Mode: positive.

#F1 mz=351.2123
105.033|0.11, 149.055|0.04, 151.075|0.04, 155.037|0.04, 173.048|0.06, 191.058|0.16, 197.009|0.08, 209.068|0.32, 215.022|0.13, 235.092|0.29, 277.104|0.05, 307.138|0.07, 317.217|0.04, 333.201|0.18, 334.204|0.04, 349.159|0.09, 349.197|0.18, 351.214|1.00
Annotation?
C18H32NaO5+; most likely C18H32O5 as [M+Na]+. No structure assigned. It comes off at 3.9 min.

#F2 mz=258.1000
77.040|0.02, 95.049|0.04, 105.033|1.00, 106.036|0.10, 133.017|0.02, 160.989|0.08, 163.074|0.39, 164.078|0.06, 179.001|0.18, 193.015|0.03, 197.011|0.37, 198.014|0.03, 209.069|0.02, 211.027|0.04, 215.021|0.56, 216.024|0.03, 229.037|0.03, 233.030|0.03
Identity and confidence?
Likely calcium adduct ion: CaC10H20NO4+. It comes off at 4.5 min.

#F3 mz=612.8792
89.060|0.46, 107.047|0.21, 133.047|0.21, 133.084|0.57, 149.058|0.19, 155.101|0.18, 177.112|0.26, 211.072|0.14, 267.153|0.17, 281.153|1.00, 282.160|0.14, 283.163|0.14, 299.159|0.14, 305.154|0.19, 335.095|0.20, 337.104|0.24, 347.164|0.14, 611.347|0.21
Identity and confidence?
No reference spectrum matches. No confident formula. Low-mass fragments fit 89.060 C4H9O2+. Often a marker: 89.060 (polyethylene glycol unit); isomers are possible. It comes off at 4.1 min.

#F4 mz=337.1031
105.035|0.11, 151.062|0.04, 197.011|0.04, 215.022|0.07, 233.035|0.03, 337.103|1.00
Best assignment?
Ion formula probably C18H18NaO5+. A better scan would help confirm this. It comes off at 2.7 min.

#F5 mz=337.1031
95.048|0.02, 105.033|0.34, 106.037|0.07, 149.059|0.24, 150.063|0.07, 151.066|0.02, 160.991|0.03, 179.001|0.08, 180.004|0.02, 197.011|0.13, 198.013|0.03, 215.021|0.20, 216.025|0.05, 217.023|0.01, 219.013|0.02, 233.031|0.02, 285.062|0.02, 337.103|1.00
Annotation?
Likely Diethylene glycol dibenzoate, O=C(OCCOCCOC(=O)c1ccccc1)c1ccccc1 (C18H18O5, [M+Na]+). It comes off at 6.0 min.

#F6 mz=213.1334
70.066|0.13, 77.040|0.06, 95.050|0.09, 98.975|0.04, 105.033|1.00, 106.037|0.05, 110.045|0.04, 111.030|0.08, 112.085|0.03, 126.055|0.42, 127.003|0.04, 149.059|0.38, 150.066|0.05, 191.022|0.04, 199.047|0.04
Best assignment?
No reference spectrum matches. Ranked ion formulas (unconfirmed): C9H17N4O2+ (score 0.13, explains 72%). Low-mass fragments fit 70.066 C4H8N+. It comes off at 0.4 min.

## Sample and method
Organism or sample type: Homo sapiens
Instrument: maXis
Preparation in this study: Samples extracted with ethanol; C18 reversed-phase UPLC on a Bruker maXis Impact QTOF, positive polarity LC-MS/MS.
Sample metadata: clinical group: healthy late preterm infant; material: oral cavity swab; method: C18 RP-UPLC maXis Impact positive mode
